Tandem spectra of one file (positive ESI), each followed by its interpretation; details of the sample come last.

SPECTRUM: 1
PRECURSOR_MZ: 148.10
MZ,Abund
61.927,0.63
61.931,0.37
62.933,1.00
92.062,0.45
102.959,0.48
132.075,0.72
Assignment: Reads as inorganic or metal-containing ion. This scan alone may not settle the call. Retention time: 17.2 min.

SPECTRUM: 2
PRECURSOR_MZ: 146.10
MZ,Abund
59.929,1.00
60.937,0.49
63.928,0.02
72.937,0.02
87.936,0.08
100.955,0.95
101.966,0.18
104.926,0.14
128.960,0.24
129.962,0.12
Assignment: Reads as inorganic or metal-containing ion. Retention time: 17.2 min.

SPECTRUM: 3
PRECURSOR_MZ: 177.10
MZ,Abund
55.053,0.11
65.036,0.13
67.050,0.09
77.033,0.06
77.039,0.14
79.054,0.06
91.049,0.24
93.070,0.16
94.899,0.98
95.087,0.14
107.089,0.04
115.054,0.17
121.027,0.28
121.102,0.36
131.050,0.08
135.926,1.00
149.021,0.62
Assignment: Small ions: 115.054 C9H7+, 93.070 C7H9+, 79.054 C6H7+. Retention time: 17.2 min.

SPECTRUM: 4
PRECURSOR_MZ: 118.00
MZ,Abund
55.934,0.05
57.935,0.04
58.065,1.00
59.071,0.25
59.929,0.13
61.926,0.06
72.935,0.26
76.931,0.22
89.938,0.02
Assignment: Reads as inorganic or metal-containing ion. This scan alone may not settle the call. Retention time: 17.2 min.

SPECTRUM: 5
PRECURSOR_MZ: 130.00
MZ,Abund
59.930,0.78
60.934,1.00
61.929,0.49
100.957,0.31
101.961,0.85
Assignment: Reads as inorganic or metal-containing ion. Retention time: 17.2 min.

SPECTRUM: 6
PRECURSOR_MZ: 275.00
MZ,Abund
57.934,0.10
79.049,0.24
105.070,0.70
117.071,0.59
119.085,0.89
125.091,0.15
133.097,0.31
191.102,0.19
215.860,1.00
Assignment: Reads as inorganic or metal-containing ion. This scan alone may not settle the call. Retention time: 17.2 min.

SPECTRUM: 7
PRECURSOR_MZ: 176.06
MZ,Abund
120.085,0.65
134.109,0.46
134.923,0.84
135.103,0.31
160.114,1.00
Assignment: Reads as inorganic or metal-containing ion. This scan alone may not settle the call. Retention time: 17.2 min.

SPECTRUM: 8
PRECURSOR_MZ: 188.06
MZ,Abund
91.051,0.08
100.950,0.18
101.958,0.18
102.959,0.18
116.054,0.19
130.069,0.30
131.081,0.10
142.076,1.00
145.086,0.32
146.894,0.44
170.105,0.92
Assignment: Reads as inorganic or metal-containing ion. This scan alone may not settle the call. Retention time: 17.2 min.

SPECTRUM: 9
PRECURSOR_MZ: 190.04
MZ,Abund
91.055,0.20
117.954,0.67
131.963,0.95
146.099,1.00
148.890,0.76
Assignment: Reads as inorganic or metal-containing ion. This scan alone may not settle the call. Retention time: 17.2 min.

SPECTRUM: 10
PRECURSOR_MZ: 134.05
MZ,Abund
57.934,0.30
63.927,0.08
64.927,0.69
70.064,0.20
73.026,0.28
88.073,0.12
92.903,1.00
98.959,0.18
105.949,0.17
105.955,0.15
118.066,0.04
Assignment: Reads as inorganic or metal-containing ion. This scan alone may not settle the call. Retention time: 17.2 min.

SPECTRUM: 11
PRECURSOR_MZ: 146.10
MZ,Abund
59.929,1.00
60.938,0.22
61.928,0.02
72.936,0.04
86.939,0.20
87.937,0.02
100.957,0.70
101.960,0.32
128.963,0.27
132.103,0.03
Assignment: Reads as inorganic or metal-containing ion. Retention time: 17.2 min.

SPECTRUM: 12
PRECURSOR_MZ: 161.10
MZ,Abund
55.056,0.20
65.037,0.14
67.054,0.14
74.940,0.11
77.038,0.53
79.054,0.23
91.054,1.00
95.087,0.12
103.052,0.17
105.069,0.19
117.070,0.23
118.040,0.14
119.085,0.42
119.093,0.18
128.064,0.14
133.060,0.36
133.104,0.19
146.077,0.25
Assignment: Unassigned. The spectrum may be mixed. Retention time: 17.2 min.

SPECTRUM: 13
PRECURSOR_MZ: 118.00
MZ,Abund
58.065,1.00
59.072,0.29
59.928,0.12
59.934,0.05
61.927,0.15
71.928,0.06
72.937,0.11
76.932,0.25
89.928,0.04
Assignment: Reads as inorganic or metal-containing ion. This scan alone may not settle the call. Retention time: 17.2 min.

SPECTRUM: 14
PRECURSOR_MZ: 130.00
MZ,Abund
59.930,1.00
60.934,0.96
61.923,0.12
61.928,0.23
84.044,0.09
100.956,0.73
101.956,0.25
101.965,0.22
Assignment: Reads as inorganic or metal-containing ion. Retention time: 17.3 min.

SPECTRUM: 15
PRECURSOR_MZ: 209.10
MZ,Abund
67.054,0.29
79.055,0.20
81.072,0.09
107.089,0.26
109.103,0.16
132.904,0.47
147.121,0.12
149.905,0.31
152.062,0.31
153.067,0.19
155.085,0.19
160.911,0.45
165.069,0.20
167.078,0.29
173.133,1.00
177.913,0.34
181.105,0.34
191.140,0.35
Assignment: Reads as inorganic or metal-containing ion. This scan alone may not settle the call. Retention time: 17.3 min.

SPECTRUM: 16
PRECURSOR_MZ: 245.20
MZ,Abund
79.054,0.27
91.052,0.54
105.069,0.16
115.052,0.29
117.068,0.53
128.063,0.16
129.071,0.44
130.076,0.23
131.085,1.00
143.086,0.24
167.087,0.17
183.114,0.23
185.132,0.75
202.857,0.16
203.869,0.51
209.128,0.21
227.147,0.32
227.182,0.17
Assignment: Reads as inorganic or metal-containing ion. This scan alone may not settle the call. Retention time: 17.3 min.

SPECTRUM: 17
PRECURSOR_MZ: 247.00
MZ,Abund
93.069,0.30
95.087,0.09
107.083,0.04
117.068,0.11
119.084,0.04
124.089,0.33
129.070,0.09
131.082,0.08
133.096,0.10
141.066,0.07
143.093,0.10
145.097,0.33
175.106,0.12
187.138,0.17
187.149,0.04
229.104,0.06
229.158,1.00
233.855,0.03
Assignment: Reads as inorganic or metal-containing ion. This scan alone may not settle the call. Retention time: 17.3 min.

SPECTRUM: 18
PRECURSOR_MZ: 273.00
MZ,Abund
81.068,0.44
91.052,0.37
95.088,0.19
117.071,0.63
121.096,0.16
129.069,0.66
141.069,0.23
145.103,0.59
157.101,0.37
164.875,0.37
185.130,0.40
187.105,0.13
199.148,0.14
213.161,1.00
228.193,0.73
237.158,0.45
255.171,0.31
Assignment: Reads as inorganic or metal-containing ion. This scan alone may not settle the call. Retention time: 17.3 min.

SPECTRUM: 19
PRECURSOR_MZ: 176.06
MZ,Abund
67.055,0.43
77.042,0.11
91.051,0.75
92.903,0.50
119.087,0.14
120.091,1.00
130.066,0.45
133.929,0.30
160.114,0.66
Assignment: Reads as inorganic or metal-containing ion. This scan alone may not settle the call. Retention time: 17.3 min.

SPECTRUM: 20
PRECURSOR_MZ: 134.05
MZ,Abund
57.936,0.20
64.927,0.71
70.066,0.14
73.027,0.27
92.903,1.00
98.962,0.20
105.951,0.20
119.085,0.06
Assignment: Reads as inorganic or metal-containing ion. Retention time: 17.3 min.

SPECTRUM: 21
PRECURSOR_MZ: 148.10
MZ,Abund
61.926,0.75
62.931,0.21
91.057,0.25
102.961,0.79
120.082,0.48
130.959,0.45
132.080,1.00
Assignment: Reads as inorganic or metal-containing ion. This scan alone may not settle the call. Retention time: 17.3 min.

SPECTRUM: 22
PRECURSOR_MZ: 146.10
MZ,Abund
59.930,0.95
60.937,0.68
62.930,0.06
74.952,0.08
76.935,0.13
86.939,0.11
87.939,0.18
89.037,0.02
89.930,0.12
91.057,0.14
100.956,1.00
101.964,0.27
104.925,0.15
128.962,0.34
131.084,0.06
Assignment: Reads as inorganic or metal-containing ion. Retention time: 17.3 min.

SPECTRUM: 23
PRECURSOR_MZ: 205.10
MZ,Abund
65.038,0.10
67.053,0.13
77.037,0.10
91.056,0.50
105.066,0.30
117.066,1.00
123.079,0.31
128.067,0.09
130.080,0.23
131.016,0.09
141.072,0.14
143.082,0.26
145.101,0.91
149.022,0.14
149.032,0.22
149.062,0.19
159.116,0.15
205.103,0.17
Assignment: Small ions: 143.082 C6H11N2O2+, 117.066 C4H9N2O2+, 105.066 C3H9N2O2+. Retention time: 17.3 min.

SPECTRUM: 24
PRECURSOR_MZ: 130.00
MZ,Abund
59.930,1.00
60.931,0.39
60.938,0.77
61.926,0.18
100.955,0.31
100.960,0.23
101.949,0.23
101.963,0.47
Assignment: Reads as inorganic or metal-containing ion. Retention time: 17.3 min.

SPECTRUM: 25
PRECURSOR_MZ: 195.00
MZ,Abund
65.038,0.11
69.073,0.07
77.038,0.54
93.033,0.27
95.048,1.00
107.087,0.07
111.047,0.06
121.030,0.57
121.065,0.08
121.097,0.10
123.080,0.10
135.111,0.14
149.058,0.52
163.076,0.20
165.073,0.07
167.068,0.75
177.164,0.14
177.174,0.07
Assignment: Unassigned. Retention time: 17.3 min.

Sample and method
Organism or sample type: Mus musculus
Acquired on: ABI Sciex 5600 TripleTOF
Study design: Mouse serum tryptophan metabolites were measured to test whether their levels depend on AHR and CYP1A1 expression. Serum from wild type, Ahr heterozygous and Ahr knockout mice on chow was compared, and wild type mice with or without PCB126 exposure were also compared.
Material: serum
Genotype: Ahr heterozygous (Ahr+/-)
Treatment: none (chow diet)
This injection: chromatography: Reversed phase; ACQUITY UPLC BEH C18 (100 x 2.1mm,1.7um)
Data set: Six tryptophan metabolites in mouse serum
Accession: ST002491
